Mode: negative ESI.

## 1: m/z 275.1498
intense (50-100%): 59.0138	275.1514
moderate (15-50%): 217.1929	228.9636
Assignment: Tentative composition C13H23O6-. RT 0.4 min. Energy setting: 30.

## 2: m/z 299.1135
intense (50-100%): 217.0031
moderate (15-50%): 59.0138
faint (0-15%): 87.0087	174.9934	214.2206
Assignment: Tentative composition C14H19O7-. Another ion of the same compound would help confirm this. Some main peaks are unassigned, so the spectrum may be mixed. The spectrum may be mixed. RT 0.4 min. Energy setting: 30.

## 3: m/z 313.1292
intense (50-100%): 59.0139 [C2H3O2-]
moderate (15-50%): 87.0089 [C3H3O3-]	145.9458	305.7075
Assignment: Tentative composition C15H21O7-. A better scan would help confirm this. The spectrum may be mixed. RT 0.4 min. Energy setting: 30.

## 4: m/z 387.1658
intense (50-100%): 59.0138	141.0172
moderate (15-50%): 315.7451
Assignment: Tentative composition C18H27O9-. A better scan would help confirm this. The spectrum may be mixed. RT 0.4 min. Energy setting: 30.

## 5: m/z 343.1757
intense (50-100%): 59.0139 [C2H3O2-]
moderate (15-50%): 87.0099	146.8770	159.0673
Assignment: Ion formula C17H27O7-; adduct and structure open. A better scan would help confirm this. The spectrum may be mixed. RT 0.4 min. Energy setting: 30.

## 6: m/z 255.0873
intense (50-100%): 97.0649 [C6H9O-]	173.0454 [C7H9O5-]
moderate (15-50%): 186.1836
Assignment: Tentative composition C12H15O6-. The spectrum may be mixed. RT 0.4 min. Energy setting: 30.

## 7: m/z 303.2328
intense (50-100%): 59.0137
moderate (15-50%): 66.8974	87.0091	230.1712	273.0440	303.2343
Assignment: Ion formula C20H31O2-; adduct and structure open. A better scan would help confirm this. The spectrum may be mixed. RT 0.4 min. Energy setting: 30.

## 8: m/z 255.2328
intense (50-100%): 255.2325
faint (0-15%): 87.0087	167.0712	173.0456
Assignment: Tentative composition C16H31O2-. A better scan would help confirm this. RT 0.4 min. Energy setting: 30.

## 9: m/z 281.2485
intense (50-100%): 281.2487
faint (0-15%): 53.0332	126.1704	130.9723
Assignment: Tentative composition C18H33O2-. A better scan would help confirm this. RT 0.4 min. Energy setting: 30.

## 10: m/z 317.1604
intense (50-100%): 59.0138 [C2H3O2-]	99.0454 [C5H7O2-]
moderate (15-50%): 87.0090 [C3H3O3-]	97.0667 [C6H9O-]	113.0611 [C6H9O2-]	235.9744	317.1605 [C15H25O7- precursor]
Assignment: Tentative composition C15H25O7-. RT 0.4 min. Energy setting: 30.

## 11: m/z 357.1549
intense (50-100%): 59.0139 [C2H3O2-]	143.0722 [C7H11O3-]
moderate (15-50%): 82.9684	169.0496 [C8H9O4-]
Assignment: Tentative composition C17H25O8-. A better scan would help confirm this. The spectrum may be mixed. RT 0.4 min. Energy setting: 30.

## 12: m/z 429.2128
intense (50-100%): 59.0139 [C2H3O2-]
moderate (15-50%): 181.1969 [C13H25-]	194.8901	223.8823
Assignment: Tentative composition C21H33O9-. A better scan would help confirm this. The spectrum may be mixed. RT 0.4 min. Energy setting: 30.

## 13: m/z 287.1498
intense (50-100%): 59.0140 [C2H3O2-]
moderate (15-50%): 87.0090 [C3H3O3-]	192.9540
Assignment: Likely formula C14H24O6 ([M-H]-, ion C14H23O6-). The spectrum may be mixed. RT 0.4 min. Energy setting: 30.

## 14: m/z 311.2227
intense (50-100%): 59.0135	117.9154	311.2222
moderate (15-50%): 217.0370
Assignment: Tentative composition C18H31O4-. The spectrum may be mixed. RT 0.4 min. Energy setting: 30.

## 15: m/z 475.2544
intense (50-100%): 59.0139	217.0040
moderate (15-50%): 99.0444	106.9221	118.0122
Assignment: Tentative composition C23H39O10-. Some main peaks are unassigned, so the spectrum may be mixed. The spectrum may be mixed. RT 0.4 min. Energy setting: 30.

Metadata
Organism or sample type: Caenorhabditis elegans
Acquired on: Thermo Orbitrap ID-X Tribrid
Study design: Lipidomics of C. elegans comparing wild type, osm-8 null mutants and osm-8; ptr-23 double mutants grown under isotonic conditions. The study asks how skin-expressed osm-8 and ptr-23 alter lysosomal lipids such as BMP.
Sample metadata: medium: NGM plates with OP50, 51 mM NaCl; genotype: wild type; material: whole worms (day 1 adults); method: negative mode lipidomics, C18; time: day 1 adult
Data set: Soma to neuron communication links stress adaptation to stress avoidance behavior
